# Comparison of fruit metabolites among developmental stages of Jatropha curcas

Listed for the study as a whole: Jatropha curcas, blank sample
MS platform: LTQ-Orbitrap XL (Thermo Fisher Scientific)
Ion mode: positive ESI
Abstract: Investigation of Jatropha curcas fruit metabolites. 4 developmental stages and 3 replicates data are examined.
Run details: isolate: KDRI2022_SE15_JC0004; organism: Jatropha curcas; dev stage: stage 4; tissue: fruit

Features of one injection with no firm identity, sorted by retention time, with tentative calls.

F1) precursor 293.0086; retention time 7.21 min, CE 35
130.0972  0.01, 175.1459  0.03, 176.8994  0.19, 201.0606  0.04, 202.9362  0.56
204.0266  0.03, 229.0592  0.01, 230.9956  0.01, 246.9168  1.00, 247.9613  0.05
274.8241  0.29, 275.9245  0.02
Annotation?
Likely inorganic or metal-containing ion.

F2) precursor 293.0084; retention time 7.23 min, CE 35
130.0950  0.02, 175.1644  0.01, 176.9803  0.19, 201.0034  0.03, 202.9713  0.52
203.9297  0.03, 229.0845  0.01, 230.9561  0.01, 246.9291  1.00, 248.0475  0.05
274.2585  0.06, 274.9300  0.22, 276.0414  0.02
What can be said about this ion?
Likely inorganic or metal-containing ion.

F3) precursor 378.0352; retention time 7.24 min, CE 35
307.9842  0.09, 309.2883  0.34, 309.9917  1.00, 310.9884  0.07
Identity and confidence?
Likely inorganic or metal-containing ion. This scan alone may not settle the call.

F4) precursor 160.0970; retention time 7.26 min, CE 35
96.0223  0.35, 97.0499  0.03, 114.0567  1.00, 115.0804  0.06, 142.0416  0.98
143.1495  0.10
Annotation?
Tentative composition C7H14NO3+. This scan alone may not settle the call. Some main peaks are unassigned, so the spectrum may be mixed.

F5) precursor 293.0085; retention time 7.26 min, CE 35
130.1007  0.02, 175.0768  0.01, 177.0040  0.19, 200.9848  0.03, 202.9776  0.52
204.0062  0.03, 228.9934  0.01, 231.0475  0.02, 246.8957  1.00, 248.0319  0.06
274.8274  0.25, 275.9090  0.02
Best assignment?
Likely inorganic or metal-containing ion.

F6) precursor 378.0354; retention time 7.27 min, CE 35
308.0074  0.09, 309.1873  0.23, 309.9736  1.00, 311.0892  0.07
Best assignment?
Likely inorganic or metal-containing ion. This scan alone may not settle the call.

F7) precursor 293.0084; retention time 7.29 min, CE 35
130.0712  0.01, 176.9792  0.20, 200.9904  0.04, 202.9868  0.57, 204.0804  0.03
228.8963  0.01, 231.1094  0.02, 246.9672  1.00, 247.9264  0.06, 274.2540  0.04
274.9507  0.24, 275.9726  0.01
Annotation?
Likely inorganic or metal-containing ion.

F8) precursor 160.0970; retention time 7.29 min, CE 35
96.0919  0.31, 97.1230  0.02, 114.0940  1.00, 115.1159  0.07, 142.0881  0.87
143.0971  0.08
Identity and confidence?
Tentative composition C7H14NO3+.

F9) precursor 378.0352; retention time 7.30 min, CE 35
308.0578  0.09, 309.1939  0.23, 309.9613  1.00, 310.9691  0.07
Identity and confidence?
Likely inorganic or metal-containing ion. This scan alone may not settle the call.

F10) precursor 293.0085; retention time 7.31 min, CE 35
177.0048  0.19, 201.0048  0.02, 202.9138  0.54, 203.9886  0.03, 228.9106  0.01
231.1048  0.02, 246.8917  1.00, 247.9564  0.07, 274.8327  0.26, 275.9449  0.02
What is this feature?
Likely inorganic or metal-containing ion.

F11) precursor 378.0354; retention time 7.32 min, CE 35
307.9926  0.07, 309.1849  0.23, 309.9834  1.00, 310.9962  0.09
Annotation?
Likely inorganic or metal-containing ion. This scan alone may not settle the call.

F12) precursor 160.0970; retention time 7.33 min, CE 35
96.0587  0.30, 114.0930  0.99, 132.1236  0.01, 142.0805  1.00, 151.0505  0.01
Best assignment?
Tentative composition C7H14NO3+. Some main peaks are unassigned, so the spectrum may be mixed.

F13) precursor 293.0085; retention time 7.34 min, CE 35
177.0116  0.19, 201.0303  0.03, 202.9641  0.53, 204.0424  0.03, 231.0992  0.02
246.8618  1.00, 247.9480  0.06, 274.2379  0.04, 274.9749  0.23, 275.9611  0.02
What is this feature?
Likely inorganic or metal-containing ion. This scan alone may not settle the call.

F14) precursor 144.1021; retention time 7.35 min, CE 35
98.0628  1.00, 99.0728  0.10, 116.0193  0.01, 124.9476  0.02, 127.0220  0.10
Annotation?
Tentative composition C7H14NO2+. Some main peaks are unassigned, so the spectrum may be mixed.

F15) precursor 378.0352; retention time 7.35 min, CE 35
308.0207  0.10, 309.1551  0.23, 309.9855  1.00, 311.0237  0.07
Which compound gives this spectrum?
Likely inorganic or metal-containing ion. This scan alone may not settle the call.
